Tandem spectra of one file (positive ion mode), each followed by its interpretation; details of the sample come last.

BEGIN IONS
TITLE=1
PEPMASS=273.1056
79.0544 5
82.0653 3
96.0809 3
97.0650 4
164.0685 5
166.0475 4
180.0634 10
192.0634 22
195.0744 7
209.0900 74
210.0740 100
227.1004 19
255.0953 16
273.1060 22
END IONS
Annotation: Tentative formulas, best first: C9H18N2NaO6+ (96% of fragment height). If right, neutral C9H18N2O6, [M+Na]+. If C9H18N2NaO6+: fragment formulas: 255.0953 C9H16N2NaO5+, 227.1004 C8H16N2NaO4+, 210.0740 C8H13NNaO4+, 209.0900 C8H14N2NaO3+, 195.0744 C7H12N2NaO3+, 180.0634 C7H11NNaO3+, 164.0685 C7H11NNaO2+, 79.0544 C6H7+. Losses from the precursor: H2O to 255.0953, CH2O2 to 227.1004, CH2O2 + H2O to 209.0900. Elutes at 245 s.

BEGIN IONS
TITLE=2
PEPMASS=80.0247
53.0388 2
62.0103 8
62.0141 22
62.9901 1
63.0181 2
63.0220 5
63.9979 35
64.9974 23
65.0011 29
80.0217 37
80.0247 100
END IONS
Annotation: The ion is C2H7OS+. What was isolated is the M+1 isotope of that ion. Elutes at 249 s.

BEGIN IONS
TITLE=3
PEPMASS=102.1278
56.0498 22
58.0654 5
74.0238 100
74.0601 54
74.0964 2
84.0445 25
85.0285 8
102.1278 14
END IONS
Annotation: The ion is C6H16N+. Some main peaks are unassigned, so the spectrum may be mixed. Elutes at 234 s.

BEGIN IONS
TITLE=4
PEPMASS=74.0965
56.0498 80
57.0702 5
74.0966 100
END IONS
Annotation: Best ion formula, uncertain: C4H12N+. Elutes at 242 s.

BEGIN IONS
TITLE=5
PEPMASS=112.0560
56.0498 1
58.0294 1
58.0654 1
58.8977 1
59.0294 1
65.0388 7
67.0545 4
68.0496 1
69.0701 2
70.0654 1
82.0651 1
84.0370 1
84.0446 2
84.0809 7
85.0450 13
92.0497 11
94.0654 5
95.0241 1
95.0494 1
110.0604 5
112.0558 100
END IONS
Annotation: Likely formula C6H6FN ([M+H]+, ion C6H7FN+). Elutes at 246 s.
Annotated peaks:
56.0498 = C3H6N+ (C3HF lost)
59.0294 = C3H4F+ (C3H3N lost)
65.0388 = C5H5+ (CH2FN lost)
67.0545 = C5H7+ (CFN lost)
68.0496 = C4H6N+ (C2HF lost)
85.0450 = C5H6F+ (HCN lost)
92.0497 = C6H6N+ (HF lost)
112.0558 = precursor

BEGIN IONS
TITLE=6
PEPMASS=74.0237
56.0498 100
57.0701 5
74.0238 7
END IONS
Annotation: The ion is C2H4NO2+. May be an in-source fragment. Elutes at 247 s.

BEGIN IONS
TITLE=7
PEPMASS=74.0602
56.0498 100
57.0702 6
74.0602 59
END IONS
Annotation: Likely formula C3H7NO ([M+H]+, ion C3H8NO+). Elutes at 254 s.
Annotated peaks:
56.0498 = C3H6N+ (H2O lost)
74.0602 = precursor
Candidates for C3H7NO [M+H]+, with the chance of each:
Aminoacetone, CC(=O)CN (28%)
not listed (72%)

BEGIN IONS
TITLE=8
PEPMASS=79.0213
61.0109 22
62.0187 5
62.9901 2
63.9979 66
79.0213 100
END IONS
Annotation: C2H6OS, seen as [M+H]+; assigned to Dimethyl sulfoxide, C[S+](C)[O-]. Elutes at 236 s.
Annotated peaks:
61.0109 = C2H5S+ (H2O lost)
79.0213 = precursor
Candidates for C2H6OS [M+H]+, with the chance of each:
Dimethyl sulfoxide, C[S+](C)[O-] (90%)
not listed (10%)

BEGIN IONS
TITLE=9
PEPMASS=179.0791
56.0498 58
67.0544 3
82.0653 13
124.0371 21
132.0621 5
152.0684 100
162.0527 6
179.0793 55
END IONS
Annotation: Best ion formula, uncertain: C7H12N2NaO2+. Another ion of the same compound would help confirm this. Elutes at 239 s.
Annotated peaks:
56.0498 = C3H6N+
82.0653 = C5H8N+ (C2H4NNaO2 lost)
124.0371 = C4H7NNaO2+ (C3H5N lost)
152.0684 = C6H11NNaO2+ (HCN lost)
162.0527 = C7H9NNaO2+ (NH3 lost)
179.0793 = precursor

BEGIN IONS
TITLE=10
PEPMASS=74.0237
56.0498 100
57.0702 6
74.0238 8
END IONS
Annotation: The ion is C2H4NO2+. May be an in-source fragment. Elutes at 236 s.

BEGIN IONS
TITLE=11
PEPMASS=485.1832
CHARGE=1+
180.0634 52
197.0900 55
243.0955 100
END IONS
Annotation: Best ion formula, uncertain: C16H27F6N4O6+. Elutes at 237 s.
Annotated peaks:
180.0634 = C7H9F3NO+
197.0900 = C7H12F3N2O+

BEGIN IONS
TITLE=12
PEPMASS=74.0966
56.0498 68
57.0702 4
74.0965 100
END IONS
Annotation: Best ion formula, uncertain: C4H12N+. Elutes at 253 s.

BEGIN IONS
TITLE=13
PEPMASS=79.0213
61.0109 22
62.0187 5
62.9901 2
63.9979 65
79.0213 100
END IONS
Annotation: C2H6OS, seen as [M+H]+; assigned to Dimethyl sulfoxide, C[S+](C)[O-]. Elutes at 247 s.
Annotated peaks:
61.0109 = C2H5S+ (H2O lost)
79.0213 = precursor
Candidates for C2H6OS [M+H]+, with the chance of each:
Dimethyl sulfoxide, C[S+](C)[O-] (90%)
not listed (10%)

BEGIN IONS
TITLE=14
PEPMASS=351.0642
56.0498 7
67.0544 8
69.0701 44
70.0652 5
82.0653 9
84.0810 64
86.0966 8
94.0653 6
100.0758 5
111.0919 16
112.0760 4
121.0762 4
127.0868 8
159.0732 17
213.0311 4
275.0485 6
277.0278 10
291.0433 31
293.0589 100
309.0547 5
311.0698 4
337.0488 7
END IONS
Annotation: Tentative formulas, best first: C15H15N2O6S+ (94% of fragment height). Losses from the precursor: C2H4O2 to 291.0433. Low-mass fragments fit 127.0868 C6H11N2O+, 111.0919 C6H11N2+, 94.0653 C6H8N+, 86.0966 C5H12N+, 84.0810 C5H10N+, 82.0653 C5H8N+, 69.0701 C5H9+, 67.0544 C5H7+, 56.0498 C3H6N+. Commonly read as 84.0810 (lysine or pipecolate immonium), though other structures fit. Elutes at 252 s.

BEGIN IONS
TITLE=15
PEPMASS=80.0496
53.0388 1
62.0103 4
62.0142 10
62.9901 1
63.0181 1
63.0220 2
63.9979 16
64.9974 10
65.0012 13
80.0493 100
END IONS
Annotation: Best ion formula, uncertain: C5H6N+. Elutes at 249 s.

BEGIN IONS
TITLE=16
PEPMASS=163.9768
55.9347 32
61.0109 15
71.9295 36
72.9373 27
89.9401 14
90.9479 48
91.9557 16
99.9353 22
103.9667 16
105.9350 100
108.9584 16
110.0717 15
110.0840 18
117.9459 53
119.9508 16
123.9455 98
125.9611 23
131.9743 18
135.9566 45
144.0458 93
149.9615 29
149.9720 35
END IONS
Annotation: Likely inorganic or metal-containing ion. Elutes at 234 s.

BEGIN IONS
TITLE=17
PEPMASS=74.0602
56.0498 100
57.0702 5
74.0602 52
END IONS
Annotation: The ion is C3H8NO+. May be an in-source fragment. Elutes at 244 s.
Annotated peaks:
56.0498 = C3H6N+ (H2O lost)
74.0602 = precursor

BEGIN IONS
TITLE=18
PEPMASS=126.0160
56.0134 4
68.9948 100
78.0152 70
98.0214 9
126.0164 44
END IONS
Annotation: Tentatively 2,2,2-trifluoro-N-methylideneacetamide, C=NC(=O)C(F)(F)F (C3H2F3NO, [M+H]+). Elutes at 238 s.
Annotated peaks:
56.0134 = C2H2NO+ (CHF3 lost)
68.9948 = CF3+ (C2H3NO lost)
78.0152 = C2H2F2N+ (CHFO lost)
98.0214 = C2H3F3N+ (CO lost)
126.0164 = precursor
Candidates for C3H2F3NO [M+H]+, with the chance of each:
2,2,2-trifluoro-N-methylideneacetamide, C=NC(=O)C(F)(F)F (52%)
not listed (48%)

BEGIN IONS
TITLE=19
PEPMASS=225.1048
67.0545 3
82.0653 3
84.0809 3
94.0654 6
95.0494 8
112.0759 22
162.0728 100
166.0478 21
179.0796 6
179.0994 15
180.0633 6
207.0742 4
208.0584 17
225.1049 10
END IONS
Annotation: Losses from the precursor: CH2O2 to 179.0994. Low-mass fragments fit 112.0759 C6H10NO+, 95.0494 C6H7O+, 94.0654 C6H8N+. Elutes at 243 s.

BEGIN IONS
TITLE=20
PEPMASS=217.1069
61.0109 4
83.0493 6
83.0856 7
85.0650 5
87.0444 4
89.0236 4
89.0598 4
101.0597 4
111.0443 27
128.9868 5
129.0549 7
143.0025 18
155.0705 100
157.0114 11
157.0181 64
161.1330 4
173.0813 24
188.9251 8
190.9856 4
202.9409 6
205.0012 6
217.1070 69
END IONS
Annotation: Likely formula C10H16O5 ([M+H]+, ion C10H17O5+). A better scan would help confirm this. Elutes at 255 s.
Annotated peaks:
83.0493 = C5H7O+
83.0856 = C6H11+
85.0650 = C5H9O+
111.0443 = C6H7O2+
129.0549 = C6H9O3+ (C4H8O2 lost)
155.0705 = C8H11O3+ (C2H6O2 lost)
173.0813 = C8H13O4+ (C2H4O lost)
217.1070 = precursor
Candidates, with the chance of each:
Lactone G (AA-DEG), O=C1CCCCC(=O)OCCOCCO1 as [M+H]+ (17%)
bis(2-hydroxyethyl) hexanedioate, O=C(CCCCC(=O)OCCO)OCCO as [M+H-H2O]+ (5%)
not listed (78%)

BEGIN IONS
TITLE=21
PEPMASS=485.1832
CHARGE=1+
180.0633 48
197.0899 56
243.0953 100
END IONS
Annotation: Best ion formula, uncertain: C16H27F6N4O6+. Elutes at 248 s.
Annotated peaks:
180.0633 = C7H9F3NO+
197.0899 = C7H12F3N2O+

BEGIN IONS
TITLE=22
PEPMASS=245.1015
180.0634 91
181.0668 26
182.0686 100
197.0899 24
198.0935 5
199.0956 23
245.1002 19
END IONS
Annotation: Best ion formula, uncertain: C8H14F3N2O3+. What was isolated is the M+2 isotope of that ion. Elutes at 237 s.

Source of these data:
Mass spectrometer: Q Exactive HF
Material: river surface water
Method: LC-HRMS Q Exactive HF, positive mode
Setting: river, Luxembourg monitoring
Extract: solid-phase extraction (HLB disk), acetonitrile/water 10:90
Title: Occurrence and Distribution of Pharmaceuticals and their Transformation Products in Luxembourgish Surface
